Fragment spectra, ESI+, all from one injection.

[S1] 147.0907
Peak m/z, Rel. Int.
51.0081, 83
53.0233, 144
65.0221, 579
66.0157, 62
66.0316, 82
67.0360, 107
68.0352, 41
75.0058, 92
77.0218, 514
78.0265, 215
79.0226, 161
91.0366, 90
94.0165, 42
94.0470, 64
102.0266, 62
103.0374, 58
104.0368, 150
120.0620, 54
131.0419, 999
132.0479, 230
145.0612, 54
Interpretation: Best ion formula, uncertain: C9H11N2+. This scan alone may not settle the call. Much of the strong signal is not assigned to this ion. tR 57 s.

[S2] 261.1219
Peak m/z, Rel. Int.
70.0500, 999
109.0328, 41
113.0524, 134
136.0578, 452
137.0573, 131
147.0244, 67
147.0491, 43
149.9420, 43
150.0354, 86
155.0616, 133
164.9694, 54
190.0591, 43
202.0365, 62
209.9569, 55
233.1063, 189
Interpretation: Ion formula C14H17N2O3+; adduct and structure open. This scan alone may not settle the call. tR 57 s.

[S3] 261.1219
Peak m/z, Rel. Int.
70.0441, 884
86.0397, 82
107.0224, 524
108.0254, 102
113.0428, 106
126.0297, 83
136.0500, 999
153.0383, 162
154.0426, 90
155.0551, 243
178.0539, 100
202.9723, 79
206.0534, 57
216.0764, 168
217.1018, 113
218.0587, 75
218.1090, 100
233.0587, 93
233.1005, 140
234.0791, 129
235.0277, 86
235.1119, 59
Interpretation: Ion formula C14H17N2O3+; adduct and structure open. This scan alone may not settle the call. tR 59 s.

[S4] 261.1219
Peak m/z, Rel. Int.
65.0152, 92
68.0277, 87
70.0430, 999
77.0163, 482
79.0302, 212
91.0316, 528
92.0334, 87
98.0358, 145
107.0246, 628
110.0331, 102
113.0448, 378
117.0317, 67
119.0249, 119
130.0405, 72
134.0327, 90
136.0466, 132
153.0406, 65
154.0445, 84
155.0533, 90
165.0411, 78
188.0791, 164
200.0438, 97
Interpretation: Ion formula C14H17N2O3+; adduct and structure open. This scan alone may not settle the call. Much of the strong signal is not assigned to this ion. tR 59 s.

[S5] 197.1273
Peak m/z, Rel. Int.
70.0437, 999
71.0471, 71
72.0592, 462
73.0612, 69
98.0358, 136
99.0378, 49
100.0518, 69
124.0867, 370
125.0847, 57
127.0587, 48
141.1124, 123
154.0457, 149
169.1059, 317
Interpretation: Ion formula C10H17N2O2+; adduct and structure open. Much of the strong signal is not assigned to this ion. tR 59 s.

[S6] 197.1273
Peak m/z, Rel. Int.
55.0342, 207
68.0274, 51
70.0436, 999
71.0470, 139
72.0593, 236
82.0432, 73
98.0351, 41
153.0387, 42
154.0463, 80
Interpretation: Ion formula C10H17N2O2+; adduct and structure open. This scan alone may not settle the call. Much of the strong signal is not assigned to this ion. tR 59 s.

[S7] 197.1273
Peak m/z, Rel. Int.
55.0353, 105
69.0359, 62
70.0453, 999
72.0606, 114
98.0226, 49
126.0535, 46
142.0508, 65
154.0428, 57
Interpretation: Ion formula C10H17N2O2+; adduct and structure open. This scan alone may not settle the call. Much of the strong signal is not assigned to this ion. tR 60 s.

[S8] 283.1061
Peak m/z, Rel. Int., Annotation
140.0243, 81, 
156.0437, 114, C10H6NO+
167.0360, 629, 
168.0396, 79, 
169.0523, 83, 
174.9822, 89, 
185.0436, 123, 
195.0252, 265, 
211.0617, 821, 
222.0498, 169, 
235.0588, 152, 
236.0672, 111, 
236.0791, 93, 
237.0766, 111, 
238.0716, 103, 
239.0539, 999, 
240.0583, 211, 
240.0742, 146, 
241.0417, 107, 
247.0625, 425, 
265.0705, 286, 
269.1039, 80, 
Interpretation: Likely formula C16H14N2O3 ([M+H]+, ion C16H15N2O3+). Class: Harmala alkaloids. This scan alone may not settle the call. tR 60 s.

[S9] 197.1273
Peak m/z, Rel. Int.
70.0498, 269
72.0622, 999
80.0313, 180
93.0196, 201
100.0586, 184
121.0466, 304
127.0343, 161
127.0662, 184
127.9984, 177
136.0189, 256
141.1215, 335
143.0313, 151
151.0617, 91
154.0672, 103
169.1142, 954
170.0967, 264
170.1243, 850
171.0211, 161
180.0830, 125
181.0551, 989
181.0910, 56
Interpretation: Ion formula C10H17N2O2+; adduct and structure open. This scan alone may not settle the call. tR 62 s.

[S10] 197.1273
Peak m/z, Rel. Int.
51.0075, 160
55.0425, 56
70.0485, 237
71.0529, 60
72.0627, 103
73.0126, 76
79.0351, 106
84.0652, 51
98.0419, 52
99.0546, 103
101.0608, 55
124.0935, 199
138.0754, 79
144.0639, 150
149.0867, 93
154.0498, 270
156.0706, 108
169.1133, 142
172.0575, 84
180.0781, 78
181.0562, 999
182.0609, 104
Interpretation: Ion formula C10H17N2O2+; adduct and structure open. This scan alone may not settle the call. Much of the strong signal is not assigned to this ion. tR 62 s.

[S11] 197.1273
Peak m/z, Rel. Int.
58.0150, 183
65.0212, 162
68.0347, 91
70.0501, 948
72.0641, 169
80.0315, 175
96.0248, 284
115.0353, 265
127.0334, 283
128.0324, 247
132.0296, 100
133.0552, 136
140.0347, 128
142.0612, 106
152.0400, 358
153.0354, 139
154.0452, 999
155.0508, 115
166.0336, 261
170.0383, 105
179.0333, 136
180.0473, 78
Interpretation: Ion formula C10H17N2O2+; adduct and structure open. This scan alone may not settle the call. Much of the strong signal is not assigned to this ion. tR 62 s.

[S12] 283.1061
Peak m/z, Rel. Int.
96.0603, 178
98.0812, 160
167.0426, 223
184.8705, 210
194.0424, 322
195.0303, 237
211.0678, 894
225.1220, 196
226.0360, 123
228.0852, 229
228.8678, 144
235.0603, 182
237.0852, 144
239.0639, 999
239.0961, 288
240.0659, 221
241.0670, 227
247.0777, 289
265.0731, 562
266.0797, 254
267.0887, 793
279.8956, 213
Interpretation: Ion formula C16H15N2O3+; adduct and structure open. This scan alone may not settle the call. tR 62 s.

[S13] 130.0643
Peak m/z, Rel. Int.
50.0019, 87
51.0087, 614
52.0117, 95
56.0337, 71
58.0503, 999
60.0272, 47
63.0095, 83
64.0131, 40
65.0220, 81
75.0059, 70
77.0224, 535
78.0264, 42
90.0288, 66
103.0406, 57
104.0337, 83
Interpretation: Ion formula C9H8N+; adduct and structure open. This scan alone may not settle the call. Much of the strong signal is not assigned to this ion. tR 62 s.

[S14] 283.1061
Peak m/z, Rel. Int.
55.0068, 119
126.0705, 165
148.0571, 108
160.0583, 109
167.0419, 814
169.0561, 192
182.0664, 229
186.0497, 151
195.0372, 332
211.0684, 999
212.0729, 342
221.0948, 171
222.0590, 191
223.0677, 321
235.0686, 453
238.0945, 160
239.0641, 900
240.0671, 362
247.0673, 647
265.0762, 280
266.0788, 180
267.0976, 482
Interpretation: Ion formula C16H15N2O3+; adduct and structure open. This scan alone may not settle the call. Much of the strong signal is not assigned to this ion. tR 63 s.

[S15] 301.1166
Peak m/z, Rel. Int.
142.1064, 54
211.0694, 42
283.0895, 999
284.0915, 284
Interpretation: Ion formula C16H17N2O4+; adduct and structure open. This scan alone may not settle the call. tR 64 s.

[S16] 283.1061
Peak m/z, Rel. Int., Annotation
97.0245, 54, 
119.0449, 49, C3H7N2O3+
132.0515, 77, 
138.0381, 78, 
140.0328, 102, C6H6NO3+
163.0708, 55, 
166.0361, 41, 
167.0439, 999, C7H7N2O3+
168.0491, 181, 
169.0618, 134, C7H9N2O3+
193.0582, 221, C9H9N2O3+ (C7H6 lost)
206.0734, 41, 
207.0740, 123, C10H11N2O3+ (C6H4 lost)
211.0732, 191, C14H11O2+ (C2H4N2O lost)
219.0756, 50, C11H11N2O3+ (C5H4 lost)
221.0505, 83, 
223.0691, 68, 
223.1070, 68, 
224.1076, 69, C15H14NO+ (CHNO2 lost)
235.0703, 79, 
236.0669, 69, 
Interpretation: Likely formula C16H14N2O3 ([M+H]+, ion C16H15N2O3+). Class: Harmala alkaloids. This scan alone may not settle the call. tR 65 s.

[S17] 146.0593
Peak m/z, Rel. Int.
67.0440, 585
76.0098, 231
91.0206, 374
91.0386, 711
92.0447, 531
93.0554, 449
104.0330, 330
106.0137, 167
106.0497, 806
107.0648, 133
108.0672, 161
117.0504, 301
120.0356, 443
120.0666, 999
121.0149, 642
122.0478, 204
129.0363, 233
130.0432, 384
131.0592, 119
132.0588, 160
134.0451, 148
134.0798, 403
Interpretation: Best ion formula, uncertain: C9H8NO+. This scan alone may not settle the call. tR 65 s.

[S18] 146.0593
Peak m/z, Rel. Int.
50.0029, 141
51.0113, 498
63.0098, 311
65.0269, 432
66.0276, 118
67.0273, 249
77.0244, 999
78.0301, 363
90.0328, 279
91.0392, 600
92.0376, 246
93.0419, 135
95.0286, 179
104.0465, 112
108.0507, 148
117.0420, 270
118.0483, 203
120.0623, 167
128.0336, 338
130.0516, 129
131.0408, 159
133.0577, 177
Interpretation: Best ion formula, uncertain: C9H8NO+. Much of the strong signal is not assigned to this ion. tR 65 s.

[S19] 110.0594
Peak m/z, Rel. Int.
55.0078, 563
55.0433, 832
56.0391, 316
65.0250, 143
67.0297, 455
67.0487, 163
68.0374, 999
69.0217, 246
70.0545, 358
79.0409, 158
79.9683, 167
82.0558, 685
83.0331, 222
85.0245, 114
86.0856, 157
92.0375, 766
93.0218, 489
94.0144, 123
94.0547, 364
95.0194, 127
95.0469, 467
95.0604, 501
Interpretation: Ion formula C6H8NO+; adduct and structure open. tR 67 s.

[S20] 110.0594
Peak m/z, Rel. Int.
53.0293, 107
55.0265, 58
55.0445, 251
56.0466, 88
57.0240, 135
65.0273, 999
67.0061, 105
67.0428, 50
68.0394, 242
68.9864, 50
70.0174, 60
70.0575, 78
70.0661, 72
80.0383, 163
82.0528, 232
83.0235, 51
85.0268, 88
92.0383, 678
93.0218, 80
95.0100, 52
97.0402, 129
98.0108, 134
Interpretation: Best ion formula, uncertain: C6H8NO+. Much of the strong signal is not assigned to this ion. tR 67 s.

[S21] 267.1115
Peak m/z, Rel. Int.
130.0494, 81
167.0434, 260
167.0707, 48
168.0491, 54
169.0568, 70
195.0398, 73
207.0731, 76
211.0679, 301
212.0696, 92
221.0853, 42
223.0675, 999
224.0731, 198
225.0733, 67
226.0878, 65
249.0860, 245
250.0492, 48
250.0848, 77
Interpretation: Best ion formula, uncertain: C16H15N2O2+. This scan alone may not settle the call. Much of the strong signal is not assigned to this ion. tR 70 s.

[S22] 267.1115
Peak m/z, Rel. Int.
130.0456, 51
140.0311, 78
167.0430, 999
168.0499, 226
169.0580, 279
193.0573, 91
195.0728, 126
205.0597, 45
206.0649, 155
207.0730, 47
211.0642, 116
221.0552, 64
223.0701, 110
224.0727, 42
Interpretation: Best ion formula, uncertain: C16H15N2O2+. This scan alone may not settle the call. Much of the strong signal is not assigned to this ion. tR 70 s.

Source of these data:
Organism: Antarctic bacteria
Mass spectrometer: Agilent QTOF
Treatment: untreated control
Medium: M2
Study: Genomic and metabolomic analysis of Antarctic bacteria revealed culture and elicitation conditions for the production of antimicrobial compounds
Keywords: Metabolome, Antarctic, Bacteria
